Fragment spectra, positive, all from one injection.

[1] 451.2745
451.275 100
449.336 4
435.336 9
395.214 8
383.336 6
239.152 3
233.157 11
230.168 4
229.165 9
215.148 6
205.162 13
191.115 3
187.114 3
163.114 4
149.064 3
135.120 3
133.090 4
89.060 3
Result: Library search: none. Formula: undetermined. Neutral losses: C4H8 to 395.214. Low-mass fragments fit 89.060 C4H9O2+. Often a marker: 89.060 (polyethylene glycol unit); isomers are possible. tR 471 s.

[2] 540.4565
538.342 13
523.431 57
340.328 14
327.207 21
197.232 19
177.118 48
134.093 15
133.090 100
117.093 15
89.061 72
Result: Tentative composition C32H62NO5+. This scan alone may not settle the call. tR 473 s.
Assigned peaks: 117.093 = C6H13O2+

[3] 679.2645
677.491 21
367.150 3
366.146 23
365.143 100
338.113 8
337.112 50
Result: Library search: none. Candidate ion formulas, none certain: C33H43O15+ 0.16. tR 477 s.

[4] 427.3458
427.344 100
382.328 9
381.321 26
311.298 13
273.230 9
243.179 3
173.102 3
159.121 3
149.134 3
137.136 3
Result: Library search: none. Formula: undetermined. Neutral losses: CH3NO to 382.328. Low-mass fragments fit 149.134 C11H17+. tR 478 s.

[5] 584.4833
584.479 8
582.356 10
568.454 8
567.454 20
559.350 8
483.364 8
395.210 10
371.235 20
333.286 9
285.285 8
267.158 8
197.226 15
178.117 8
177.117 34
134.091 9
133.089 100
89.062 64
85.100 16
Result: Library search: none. Formula: undetermined. Low-mass fragments fit 89.062 C4H9O2+, 85.100 C6H13+. Often a marker: 89.062 (polyethylene glycol unit); isomers are possible. tR 484 s.

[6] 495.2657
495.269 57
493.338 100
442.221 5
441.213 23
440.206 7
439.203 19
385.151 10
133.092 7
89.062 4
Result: Tentative composition C30H40O4P+. This scan alone may not settle the call. tR 484 s.

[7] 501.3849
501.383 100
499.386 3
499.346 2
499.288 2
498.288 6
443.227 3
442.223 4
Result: Tentative composition C32H51O4+. What was isolated is the M+2 isotope of that ion. tR 489 s.

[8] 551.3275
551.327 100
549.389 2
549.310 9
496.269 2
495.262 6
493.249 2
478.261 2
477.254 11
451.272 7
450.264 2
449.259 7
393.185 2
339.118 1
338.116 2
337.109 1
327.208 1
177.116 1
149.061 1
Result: Ion C33H44FN2O4+, likely [M+H]+ of C33H43FN2O4; structure open. This scan alone may not settle the call. tR 505 s.
Assigned peaks: 477.254 = C29H34FN2O3+ (loss of C4H10O) | 493.249 = C29H34FN2O4+ (loss of C4H10) | 495.262 = C29H36FN2O4+ (loss of C4H8) | 551.327 = C33H44FN2O4+ (precursor)
Candidates for C33H43FN2O4 [M+H]+, with the chance of each: Cc1nc2c(cc(C3CCC(C)(C)CC3)n2C)c(-c2cc(F)c3c(c2C)CCCO3)c1C(OC(C)(C)C)C(=O)O: 27% | something else: 73%

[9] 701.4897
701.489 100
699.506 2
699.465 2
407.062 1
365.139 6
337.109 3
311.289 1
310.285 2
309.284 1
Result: Tentative composition C36H70NaO11+. This scan alone may not settle the call. tR 509 s.

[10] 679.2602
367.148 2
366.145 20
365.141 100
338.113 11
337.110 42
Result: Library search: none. Candidate ion formulas, none certain: C33H43O15+ 0.41. tR 510 s.

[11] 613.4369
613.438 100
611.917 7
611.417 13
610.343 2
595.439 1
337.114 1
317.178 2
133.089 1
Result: Tentative composition C32H62NaO9+. Another ion of the same compound would help confirm this. tR 512 s.

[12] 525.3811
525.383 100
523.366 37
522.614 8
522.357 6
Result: Tentative composition C28H54NaO7+. This scan alone may not settle the call. tR 515 s.

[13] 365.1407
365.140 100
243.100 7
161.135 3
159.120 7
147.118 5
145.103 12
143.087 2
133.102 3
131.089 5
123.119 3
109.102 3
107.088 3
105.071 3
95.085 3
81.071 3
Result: Tentative composition C22H21O5+. tR 525 s.
Assigned peaks: 81.071 = C6H9+ | 95.085 = C7H11+ | 105.071 = C8H9+ | 107.088 = C8H11+ | 109.102 = C8H13+ | 133.102 = C10H13+ | 143.087 = C11H11+ | 145.103 = C11H13+ | 147.118 = C11H15+ | 365.140 = C22H21O5+ (precursor)

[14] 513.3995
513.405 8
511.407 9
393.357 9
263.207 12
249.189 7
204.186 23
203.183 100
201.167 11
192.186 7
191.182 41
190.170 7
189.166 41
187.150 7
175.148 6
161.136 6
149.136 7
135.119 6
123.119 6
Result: Tentative composition C33H53O4+. tR 531 s.

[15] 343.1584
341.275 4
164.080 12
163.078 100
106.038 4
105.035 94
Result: Tentatively Di(propylene glycol) dibenzoate, CC(COCC(C)OC(=O)c1ccccc1)OC(=O)c1ccccc1 or a related isomer (C20H22O5, [M+H]+). This scan alone may not settle the call. tR 532 s.
Assigned peaks: 105.035 = C7H5O+ | 163.078 = C10H11O2+
Candidates for C20H22O5 [M+H]+, with the chance of each: Di(propylene glycol) dibenzoate, CC(COCC(C)OC(=O)c1ccccc1)OC(=O)c1ccccc1: 44% | 3-(3-benzoyloxypropoxy)propyl benzoate, O=C(OCCCOCCCOC(=O)c1ccccc1)c1ccccc1: 20% | 2-(2-benzoyloxypropoxy)propyl benzoate, CC(COC(=O)c1ccccc1)OCC(C)OC(=O)c1ccccc1: 13% | 3-(2-benzoyloxypropoxy)propyl benzoate, CC(COCCCOC(=O)c1ccccc1)OC(=O)c1ccccc1: 8% | something else: 15%

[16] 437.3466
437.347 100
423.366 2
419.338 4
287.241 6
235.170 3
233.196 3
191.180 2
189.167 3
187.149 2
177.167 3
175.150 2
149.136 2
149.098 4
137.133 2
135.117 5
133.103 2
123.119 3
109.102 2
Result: Ion formula C30H45O2+; adduct and structure open. This scan alone may not settle the call. tR 535 s.
Assigned peaks: 109.102 = C8H13+ | 123.119 = C9H15+ | 133.103 = C10H13+ | 135.117 = C10H15+ | 137.133 = C10H17+ | 149.098 = C10H13O+ | 175.150 = C13H19+ | 187.149 = C14H19+ | 189.167 = C14H21+ | 191.180 = C14H23+ | 235.170 = C15H23O2+ | 287.241 = C20H31O+ | 419.338 = C30H43O+ (loss of H2O) | 437.347 = C30H45O2+ (precursor)
Candidates for C30H44O2 [M+H]+, with the chance of each: CC1CCC2(C)CCC3(C)C(=CC(=O)C4C5(C)C=CC(=O)C(C)(C)C5CCC43C)C2C1C (in silico): 5% | CC1(C)CCC2(C)CCC3(C)C(=CC(=O)C4C5(C)C=CC(=O)C(C)(C)C5CCC43C)C2C1 (in silico): 5% | something else: 90%

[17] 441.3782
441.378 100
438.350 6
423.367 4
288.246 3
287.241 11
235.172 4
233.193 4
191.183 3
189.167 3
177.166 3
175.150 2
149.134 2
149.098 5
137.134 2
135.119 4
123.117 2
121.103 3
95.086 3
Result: Tentative composition C30H49O2+. This scan alone may not settle the call. tR 536 s.
Assigned peaks: 95.086 = C7H11+ | 121.103 = C9H13+ | 123.117 = C9H15+ | 135.119 = C10H15+ | 137.134 = C10H17+ | 149.098 = C10H13O+ | 149.134 = C11H17+ | 175.150 = C13H19+ | 177.166 = C13H21+ | 189.167 = C14H21+ | 191.183 = C14H23+ | 233.193 = C16H25O+ | 235.172 = C15H23O2+ | 287.241 = C20H31O+ | 423.367 = C30H47O+ (loss of H2O) | 441.378 = C30H49O2+ (precursor)
Candidates for C30H48O2 [M+H]+, with the chance of each: 11-oxo-alpha-amyrin, CC1CCC2(C)CCC3(C)C(=CC(=O)C4C5(C)CCC(O)C(C)(C)C5CCC43C)C2C1C: 9% | 11-oxo-beta-amyrin, CC1(C)CCC2(C)CCC3(C)C(=CC(=O)C4C5(C)CCC(O)C(C)(C)C5CCC43C)C2C1: 7% | something else: 84%

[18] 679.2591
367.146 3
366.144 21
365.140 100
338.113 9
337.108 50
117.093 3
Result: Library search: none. Candidate ion formulas, none certain: C31H44NaO15+ 0.10. tR 541 s.

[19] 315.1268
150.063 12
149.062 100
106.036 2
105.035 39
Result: [M+H]+ of C18H18O5; probably Diethylene glycol dibenzoate, O=C(OCCOCCOC(=O)c1ccccc1)c1ccccc1 or a near isomer. tR 543 s.
Assigned peaks: 105.035 = C7H5O+ | 149.062 = C9H9O2+
Candidates for C18H18O5 [M+H]+, with the chance of each: Diethylene glycol dibenzoate, O=C(OCCOCCOC(=O)c1ccccc1)c1ccccc1: 45% | something else: 55%

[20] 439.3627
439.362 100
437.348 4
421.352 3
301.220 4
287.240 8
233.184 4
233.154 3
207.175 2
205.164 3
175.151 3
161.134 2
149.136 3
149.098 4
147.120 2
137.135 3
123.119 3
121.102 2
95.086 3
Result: Ion C30H47O2+, likely [M+H]+ of C30H46O2; structure open. This scan alone may not settle the call. tR 546 s.
Assigned peaks: 95.086 = C7H11+ | 121.102 = C9H13+ | 123.119 = C9H15+ | 137.135 = C10H17+ | 149.098 = C10H13O+ | 161.134 = C12H17+ | 175.151 = C13H19+ | 207.175 = C14H23O+ | 233.154 = C15H21O2+ | 287.240 = C20H31O+ | 301.220 = C20H29O2+ | 421.352 = C30H45O+ (loss of H2O) | 439.362 = C30H47O2+ (precursor)
Candidates for C30H46O2 [M+H]+, with the chance of each: CC1(CO)CCC2(C)CCC3(C)C(=CC(=O)C4C5(C)CC=CC(C)(C)C5CCC43C)C2C1: 6% | CC1CCC2(C)CCC3(C)C(=CC(=O)C4C5(C)CCC(=O)C(C)(C)C5CCC43C)C2C1C: 5% | Olean-12-ene-3,11-dione, CC1(C)CCC2(C)CCC3(C)C(=CC(=O)C4C5(C)CCC(=O)C(C)(C)C5CCC43C)C2C1: 5% | something else: 84%

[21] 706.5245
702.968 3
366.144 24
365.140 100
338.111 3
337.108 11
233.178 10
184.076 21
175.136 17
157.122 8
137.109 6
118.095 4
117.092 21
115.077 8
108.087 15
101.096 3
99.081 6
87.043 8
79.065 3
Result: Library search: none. Formula: undetermined. Low-mass fragments fit 137.109 C8H13N2+, 87.043 C4H7O2+. tR 554 s.

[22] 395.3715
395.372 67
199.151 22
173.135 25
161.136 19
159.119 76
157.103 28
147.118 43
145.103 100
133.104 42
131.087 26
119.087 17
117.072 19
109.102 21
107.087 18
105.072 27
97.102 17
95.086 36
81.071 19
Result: Tentative composition C29H47+. This scan alone may not settle the call. tR 555 s.
Assigned peaks: 81.071 = C6H9+ | 95.086 = C7H11+ | 97.102 = C7H13+ | 105.072 = C8H9+ | 107.087 = C8H11+ | 109.102 = C8H13+ | 117.072 = C9H9+ | 119.087 = C9H11+ | 131.087 = C10H11+ | 133.104 = C10H13+ | 145.103 = C11H13+ | 147.118 = C11H15+ | 157.103 = C12H13+ | 159.119 = C12H15+ | 173.135 = C13H17+ | 199.151 = C15H19+ | 395.372 = C29H47+ (precursor)
Candidates, with the chance of each: Ikshusterol, CCC(CCC(C)C1CCC2C3C(O)C=C4CC(O)CCC4(C)C3CCC12C)C(C)C as [M+H-2H2O]+: 15% | Stigmast-4-ene-3,6-diol, CCC(CCC(C)C1CCC2C3CC(O)C4=CC(O)CCC4(C)C3CCC12C)C(C)C as [M+H-2H2O]+: 4% | CCC(CCC(C)C1CCC2C3C=CC4=CC=CCC4(C)C3CCC12C)C(C)C as [M+H]+: 3% | something else: 78%

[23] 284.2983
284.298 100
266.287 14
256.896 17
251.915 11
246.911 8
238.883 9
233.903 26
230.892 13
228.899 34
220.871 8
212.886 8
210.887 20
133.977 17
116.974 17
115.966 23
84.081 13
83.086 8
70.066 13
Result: Likely inorganic or metal-containing ion. tR 560 s.

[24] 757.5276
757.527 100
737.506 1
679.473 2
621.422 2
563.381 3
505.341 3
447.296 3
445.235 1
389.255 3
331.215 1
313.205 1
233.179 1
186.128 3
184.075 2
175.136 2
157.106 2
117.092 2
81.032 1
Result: Tentative composition C42H75N2NaO6P+. Another ion of the same compound would help confirm this. tR 564 s.
Assigned peaks: 117.092 = C6H13O2+ | 757.527 = C42H75N2NaO6P+ (precursor)

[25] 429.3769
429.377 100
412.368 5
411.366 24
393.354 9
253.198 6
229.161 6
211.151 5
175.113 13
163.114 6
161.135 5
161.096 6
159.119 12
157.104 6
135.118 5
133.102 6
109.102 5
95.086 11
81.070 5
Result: Tentatively CCC(CCC(C)C1CCC2C3C(=O)C=C4CC(O)CCC4(C)C3CCC12C)C(C)C or a related isomer (C29H48O2, [M+H]+). tR 565 s.
Assigned peaks: 81.070 = C6H9+ | 95.086 = C7H11+ | 109.102 = C8H13+ | 133.102 = C10H13+ | 135.118 = C10H15+ | 157.104 = C12H13+ | 159.119 = C12H15+ | 161.096 = C11H13O+ | 161.135 = C12H17+ | 163.114 = C11H15O+ | 175.113 = C12H15O+ | 211.151 = C16H19+ | 229.161 = C16H21O+ | 393.354 = C29H45+ (loss of 2 H2O) | 411.366 = C29H47O+ (loss of H2O) | 429.377 = C29H49O2+ (precursor)
Candidates for C29H48O2 [M+H]+, with the chance of each: CCC(CCC(C)C1CCC2C3C(=O)C=C4CC(O)CCC4(C)C3CCC12C)C(C)C: 24% | 6alpha-hydroxystigmast-4-en-3-one, CCC(CCC(C)C1CCC2C3CC(O)C4=CC(=O)CCC4(C)C3CCC12C)C(C)C: 10% | CCC(CCC(C)C1CCC2C3C(C=O)=C4CC(O)CCC4(C)C3CCC12C)C(C)C: 5% | something else: 61%

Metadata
Species: Homo sapiens
Mass spectrometer: maXis
Preparation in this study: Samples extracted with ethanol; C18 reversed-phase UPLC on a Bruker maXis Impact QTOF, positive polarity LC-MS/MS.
Sample metadata: material: oral cavity swab; clinical group: healthy late preterm infant; method: C18 RP-UPLC maXis Impact positive mode
